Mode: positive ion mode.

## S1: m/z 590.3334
low abundance, 0-8%: [71.0688 72.0812 [C4H10N+] 91.8883 120.0810 [C8H10N+] 197.1292 [C10H17N2O2+] 226.1239 229.1550 [C11H21N2O3+] 230.1146 244.1288 [C10H18N3O4+] 245.1307 245.9952 263.1407 362.2230 [C23H28N3O+] 388.1371 447.2744]
less abundant, 8-33%: [86.0966 [C5H12N+] 116.0708 [C5H10NO2+] 213.0876 [C9H13N2O4+] 213.1233 [C10H17N2O3+] 215.1390 [C10H19N2O3+] 217.1344 [C13H17N2O+] 334.1881 [C16H24N5O3+] 475.2690]
abundant, 33-100%: [70.0655 [C4H8N+] 110.0715 [C5H8N3+] 362.1826 [C17H24N5O4+]]
Interpretation: Best ion formula, uncertain: C28H44N7O7+. (p = 0.74). Observed at 321 s.

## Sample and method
Organism or sample type: Bacteroides thetaiotaomicron
Acquired on: Q Exactive
Preparation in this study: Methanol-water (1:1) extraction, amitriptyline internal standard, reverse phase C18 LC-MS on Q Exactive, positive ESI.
Sample: time: 0 h; medium: diluted BHI; setting: anaerobic; strain: VPI-5482; material: culture supernatant; treatment: none (BHI only); dose: 100 uL; method: C18 reverse phase, positive ESI, Q Exactive; extract: methanol-water (1:1)
Study: Bacteroides thetaiotaomicron
MassIVE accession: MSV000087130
